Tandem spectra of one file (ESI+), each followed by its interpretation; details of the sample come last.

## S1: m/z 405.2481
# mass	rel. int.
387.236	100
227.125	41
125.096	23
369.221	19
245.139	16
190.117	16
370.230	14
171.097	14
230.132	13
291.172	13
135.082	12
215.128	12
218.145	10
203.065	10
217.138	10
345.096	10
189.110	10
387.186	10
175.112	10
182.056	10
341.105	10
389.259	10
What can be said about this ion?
Best ion formula, uncertain: C21H35F2O5+. This scan alone may not settle the call. RT 4.3 min.
Candidates for C21H34F2O5 [M+H]+, with the chance of each: cobiprostone, CCC(C)CC(F)(F)C1(O)CCC2C(CC(=O)C2CCCCCCC(=O)O)O1 (0.31); not listed (0.69)
Peak formulas, by exact mass: 387.236: C21H33F2O4+ (H2O lost); 369.221: C21H31F2O3+ (2 H2O lost); 245.139: C12H21O5+ (C9H14F2 lost); 227.125: C13H17F2O+ (C8H18O4 lost); 215.128: C11H19O4+ (C10H16F2O lost); 203.065: C13H9F2+; 189.110: C10H15F2O+; 171.097: C10H13F2+; 135.082: C6H12FO2+; 125.096: C8H13O+

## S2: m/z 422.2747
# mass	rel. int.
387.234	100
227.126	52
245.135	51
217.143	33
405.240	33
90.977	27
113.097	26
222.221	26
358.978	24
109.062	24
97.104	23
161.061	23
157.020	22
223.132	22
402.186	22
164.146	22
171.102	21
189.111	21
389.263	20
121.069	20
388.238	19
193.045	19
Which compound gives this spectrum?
Best ion formula, uncertain: C21H38F2NO5+. This scan alone may not settle the call. RT 4.3 min.

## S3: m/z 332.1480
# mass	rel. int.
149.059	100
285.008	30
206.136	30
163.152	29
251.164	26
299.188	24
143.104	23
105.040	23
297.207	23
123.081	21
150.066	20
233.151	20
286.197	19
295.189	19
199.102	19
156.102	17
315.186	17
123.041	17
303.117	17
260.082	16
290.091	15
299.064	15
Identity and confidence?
Best ion formula, uncertain: C18H22NO5+. This scan alone may not settle the call. Much of the strong signal is not assigned to this ion. RT 4.4 min.

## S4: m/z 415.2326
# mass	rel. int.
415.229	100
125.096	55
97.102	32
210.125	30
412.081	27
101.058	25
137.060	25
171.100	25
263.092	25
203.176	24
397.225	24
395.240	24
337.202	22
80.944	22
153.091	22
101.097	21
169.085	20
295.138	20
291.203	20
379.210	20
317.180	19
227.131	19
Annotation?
Best ion formula, uncertain: C21H35O8+. This ion alone may not settle the call. Much of the strong signal is not assigned to this ion. RT 4.4 min.

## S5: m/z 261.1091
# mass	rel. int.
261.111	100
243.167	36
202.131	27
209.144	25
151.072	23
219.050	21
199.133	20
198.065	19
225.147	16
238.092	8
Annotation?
Best ion formula, uncertain: C13H18NaO4+. This scan alone may not settle the call. RT 4.4 min.

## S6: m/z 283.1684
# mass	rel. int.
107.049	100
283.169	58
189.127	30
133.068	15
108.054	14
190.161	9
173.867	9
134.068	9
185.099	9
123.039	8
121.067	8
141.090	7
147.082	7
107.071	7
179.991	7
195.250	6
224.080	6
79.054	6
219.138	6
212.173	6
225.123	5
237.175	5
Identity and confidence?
Best ion formula, uncertain: C19H23O2+. This scan alone may not settle the call. RT 4.5 min.
Peak formulas, by exact mass: 283.169: C19H23O2+ precursor; 219.138: C14H19O2+ (C5H4 lost); 189.127: C13H17O+ (C6H6O lost); 141.090: C8H13O2+ (C11H10 lost); 107.049: C7H7O+ (C12H16O lost); 79.054: C6H7+

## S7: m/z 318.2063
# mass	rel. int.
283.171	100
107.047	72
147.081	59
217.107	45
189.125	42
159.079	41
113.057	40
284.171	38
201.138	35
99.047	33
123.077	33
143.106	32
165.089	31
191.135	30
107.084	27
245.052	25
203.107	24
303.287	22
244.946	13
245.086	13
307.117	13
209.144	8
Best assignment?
Best ion formula, uncertain: C19H28NO3+. Much of the strong signal is not assigned to this ion. RT 4.5 min.

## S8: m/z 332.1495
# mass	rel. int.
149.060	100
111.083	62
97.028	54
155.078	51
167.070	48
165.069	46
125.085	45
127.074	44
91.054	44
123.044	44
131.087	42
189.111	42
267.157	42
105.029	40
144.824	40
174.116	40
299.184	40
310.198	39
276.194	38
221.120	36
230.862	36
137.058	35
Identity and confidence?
Best ion formula, uncertain: C18H22NO5+. Much of the strong signal is not assigned to this ion. RT 4.5 min.

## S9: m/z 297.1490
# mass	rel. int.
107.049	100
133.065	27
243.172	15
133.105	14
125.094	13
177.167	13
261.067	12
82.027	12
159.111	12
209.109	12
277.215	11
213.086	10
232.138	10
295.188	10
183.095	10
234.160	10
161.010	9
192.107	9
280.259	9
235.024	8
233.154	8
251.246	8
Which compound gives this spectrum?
C19H21O3+; most likely C19H20O3 as [M+H]+. No structure assigned. RT 4.6 min.

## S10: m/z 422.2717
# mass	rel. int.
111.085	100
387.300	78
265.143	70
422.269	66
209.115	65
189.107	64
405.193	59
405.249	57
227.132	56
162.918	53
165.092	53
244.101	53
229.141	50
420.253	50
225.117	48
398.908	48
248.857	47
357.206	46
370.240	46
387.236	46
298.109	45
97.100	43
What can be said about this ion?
Mass differences fit H2O + NH3 to 387.236. Low-mass fragments fit 97.100 C7H13+. No confident formula. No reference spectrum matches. RT 4.6 min.

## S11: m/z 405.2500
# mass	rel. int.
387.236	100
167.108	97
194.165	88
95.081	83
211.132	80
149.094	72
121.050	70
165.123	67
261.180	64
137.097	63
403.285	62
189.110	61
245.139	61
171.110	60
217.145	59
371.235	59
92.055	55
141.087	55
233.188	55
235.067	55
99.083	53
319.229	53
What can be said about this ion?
Mass differences fit H2O to 387.236. Low-mass fragments fit 137.097 C9H13O+. No confident formula. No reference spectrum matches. RT 4.6 min.

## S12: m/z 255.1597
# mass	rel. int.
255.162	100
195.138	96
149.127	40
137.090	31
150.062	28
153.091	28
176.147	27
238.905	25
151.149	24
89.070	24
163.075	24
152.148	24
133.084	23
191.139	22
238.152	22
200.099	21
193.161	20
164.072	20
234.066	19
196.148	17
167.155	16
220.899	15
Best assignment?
Mass differences fit C2H4O2 to 195.138. Low-mass fragments fit 151.149 C11H19+. No confident formula. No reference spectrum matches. RT 4.6 min.

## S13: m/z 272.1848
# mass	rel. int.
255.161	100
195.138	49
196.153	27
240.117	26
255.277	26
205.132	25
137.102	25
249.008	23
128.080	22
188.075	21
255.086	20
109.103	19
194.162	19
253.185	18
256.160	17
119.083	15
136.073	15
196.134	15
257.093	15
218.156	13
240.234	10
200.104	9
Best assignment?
Best ion formula, uncertain: C14H26NO4+. This scan alone may not settle the call. RT 4.7 min.

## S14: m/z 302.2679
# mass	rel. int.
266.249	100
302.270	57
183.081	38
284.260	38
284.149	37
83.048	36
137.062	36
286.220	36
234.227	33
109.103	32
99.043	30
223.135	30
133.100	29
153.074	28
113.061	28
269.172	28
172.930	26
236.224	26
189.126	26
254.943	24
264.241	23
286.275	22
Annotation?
Ion formula C17H36NO3+; adduct and structure open. This scan alone may not settle the call. RT 4.7 min.

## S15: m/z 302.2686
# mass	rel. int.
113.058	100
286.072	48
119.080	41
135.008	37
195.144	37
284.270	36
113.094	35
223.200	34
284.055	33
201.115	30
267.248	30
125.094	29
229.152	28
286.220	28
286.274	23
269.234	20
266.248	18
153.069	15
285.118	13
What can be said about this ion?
Ion formula C17H36NO3+; adduct and structure open. This scan alone may not settle the call. Much of the strong signal is not assigned to this ion. RT 4.7 min.

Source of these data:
Organism: Homo sapiens
Instrument: maXis
Study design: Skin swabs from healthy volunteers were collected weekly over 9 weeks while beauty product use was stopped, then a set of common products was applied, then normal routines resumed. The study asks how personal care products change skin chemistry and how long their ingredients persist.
Sample metadata: material: skin swab, Foot; treatment: personal products resumed; time: week 9; method: C18 positive ESI, maXis Q-TOF; clinical group: healthy
Project: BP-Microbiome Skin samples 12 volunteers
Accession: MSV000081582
